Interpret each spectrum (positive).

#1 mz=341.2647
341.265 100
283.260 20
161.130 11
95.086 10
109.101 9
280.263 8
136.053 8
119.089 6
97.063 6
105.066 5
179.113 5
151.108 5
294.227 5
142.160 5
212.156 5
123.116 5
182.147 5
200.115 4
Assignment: By mass alone: 123.116 C9H15+, 109.101 C8H13+, 105.066 C3H9N2O2+, 95.086 C7H11+. Eluted at 6.8 min.

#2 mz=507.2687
195.002 100 C3H9NaO6P+
313.269 34
505.321 17
109.098 15
196.003 14
187.110 13
121.097 12
314.274 12
189.167 12
186.100 11
119.085 11 C9H11+
257.231 11
223.159 10
211.128 9
333.198 9
345.202 9
135.110 8
169.006 8
Assignment: A weak lead: LPG 16:0, C22H45O9P, [M+Na]+. Eluted at 6.0 min.

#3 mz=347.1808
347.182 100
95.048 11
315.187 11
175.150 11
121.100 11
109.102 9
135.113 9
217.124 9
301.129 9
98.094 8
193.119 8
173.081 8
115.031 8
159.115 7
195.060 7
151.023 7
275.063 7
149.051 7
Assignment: Tentative composition C18H28NaO5+. This ion alone may not settle the call. Eluted at 5.0 min.

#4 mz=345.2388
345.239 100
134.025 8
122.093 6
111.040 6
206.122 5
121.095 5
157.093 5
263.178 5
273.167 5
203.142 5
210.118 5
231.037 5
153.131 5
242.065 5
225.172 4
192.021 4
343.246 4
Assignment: Tentative composition C20H34NaO3+. A better scan would help confirm this. Eluted at 7.4 min.

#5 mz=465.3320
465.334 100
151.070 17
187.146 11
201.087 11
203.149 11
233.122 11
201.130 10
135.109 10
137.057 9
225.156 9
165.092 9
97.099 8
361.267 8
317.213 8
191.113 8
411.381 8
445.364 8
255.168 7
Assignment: Tentative composition C29H46NaO3+. This ion alone may not settle the call. Eluted at 7.3 min.

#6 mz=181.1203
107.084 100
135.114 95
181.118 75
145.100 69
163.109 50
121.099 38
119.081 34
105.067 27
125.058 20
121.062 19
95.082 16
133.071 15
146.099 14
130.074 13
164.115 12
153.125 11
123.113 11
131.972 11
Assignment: Precursor loses H2O to 163.109, 2 H2O to 145.100, CH2O2 to 135.114, C2H4O2 to 121.099. Eluted at 4.4 min.

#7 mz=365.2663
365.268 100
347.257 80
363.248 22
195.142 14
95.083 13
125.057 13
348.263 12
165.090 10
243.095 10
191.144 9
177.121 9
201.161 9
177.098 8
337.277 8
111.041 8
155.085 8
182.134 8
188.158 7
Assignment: Ranked ion formulas (unconfirmed): C22H37O4+ (score 0.57, explains 26%). Under C22H37O4+: assigned ions: 347.257 C22H35O3+, 191.144 C13H19O+, 165.090 C10H13O2+, 155.085 C12H11+. Precursor loses H2O to 347.257. Eluted at 6.3 min.

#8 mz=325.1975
225.109 100 C10H18NaO4+ (loss of C6H12O)
95.085 16 C7H11+
159.112 11
109.098 11
161.090 9
145.098 8
273.192 8
207.100 8
323.180 7
177.092 7
307.189 7
261.186 7
143.089 7
175.115 7
148.117 6
119.086 6 C9H11+
168.136 6
226.115 6
Assignment: Tentative composition C16H30NaO5+. Eluted at 4.4 min.

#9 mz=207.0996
109.026 100 C4H6NaO2+ (loss of C6H10O)
105.069 36 C8H9+ (loss of C2H7NaO3)
123.041 19 C5H8NaO2+ (loss of C5H8O)
119.047 14 C6H8NaO+ (loss of C4H8O2)
118.077 12 C9H10+•
124.044 12
95.043 11
125.054 11
146.069 11
117.070 10 C9H9+ (loss of CH7NaO3)
107.046 9 C5H8NaO+ (loss of C5H8O2)
133.073 9
108.049 9
135.041 8 C6H8NaO2+ (loss of C4H8O)
153.067 8
165.066 8
135.078 8 C7H12NaO+ (loss of C3H4O2)
125.097 7
Assignment: Tentative composition C10H16NaO3+. This ion alone may not settle the call. Eluted at 4.1 min.

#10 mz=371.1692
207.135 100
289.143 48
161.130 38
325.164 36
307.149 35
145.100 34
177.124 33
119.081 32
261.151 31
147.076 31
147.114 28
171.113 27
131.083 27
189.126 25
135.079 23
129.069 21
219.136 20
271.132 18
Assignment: Ion formula C18H27O8+; adduct and structure open. A better scan would help confirm this. Much of the strong signal is not assigned to this ion. Eluted at 3.8 min.

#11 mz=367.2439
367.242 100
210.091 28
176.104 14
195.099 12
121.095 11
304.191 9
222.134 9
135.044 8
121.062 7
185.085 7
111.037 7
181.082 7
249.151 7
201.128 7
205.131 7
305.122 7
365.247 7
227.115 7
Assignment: No confident match or formula. Eluted at 4.9 min.

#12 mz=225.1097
109.025 100 C4H6NaO2+ (loss of C6H12O2)
123.042 28 C5H8NaO2+ (loss of C5H10O2)
105.068 23
151.108 17 C8H16NaO+ (loss of C2H2O3)
129.068 17
161.089 16
133.101 14 C10H13+ (loss of H5NaO4)
95.049 13 C6H7O+ (loss of C4H11NaO3)
110.036 13 C6H6O2+•
107.083 12
145.064 12
179.108 11
137.062 10
109.051 9
132.084 9
143.082 9
109.096 9
131.085 9 C10H11+ (loss of H7NaO4)
Assignment: C10H18NaO4+; most likely C10H18O4 as [M+Na]+. No structure assigned. Eluted at 4.1 min.

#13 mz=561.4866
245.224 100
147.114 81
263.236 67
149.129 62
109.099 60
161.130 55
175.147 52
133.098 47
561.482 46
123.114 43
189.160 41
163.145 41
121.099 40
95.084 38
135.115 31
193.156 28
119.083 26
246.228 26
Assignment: Ion formula C36H65O4+; adduct and structure open. A better scan would help confirm this. Much of the strong signal is not assigned to this ion. Eluted at 7.4 min.

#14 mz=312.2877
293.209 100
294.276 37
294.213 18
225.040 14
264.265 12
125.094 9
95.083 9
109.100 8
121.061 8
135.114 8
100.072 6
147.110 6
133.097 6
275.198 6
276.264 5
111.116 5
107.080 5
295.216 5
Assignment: Ion formula C19H38NO2+; adduct and structure open. Much of the strong signal is not assigned to this ion. Eluted at 5.7 min.

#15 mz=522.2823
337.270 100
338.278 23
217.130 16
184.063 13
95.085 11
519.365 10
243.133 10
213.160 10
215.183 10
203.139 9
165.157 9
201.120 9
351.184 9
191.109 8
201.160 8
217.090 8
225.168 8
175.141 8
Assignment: Tentative composition C24H45NO9P+. A better scan would help confirm this. Eluted at 5.6 min.

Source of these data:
Organism: Atta texana
MS platform: maXis
Setting: fungus garden layer A
Extract: dichloromethane-methanol (2:1)
Method: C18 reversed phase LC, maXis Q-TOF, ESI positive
Material: fungus garden
Title: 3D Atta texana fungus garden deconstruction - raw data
Tags: Atta texana, Fungus-growing Atta texana
MassIVE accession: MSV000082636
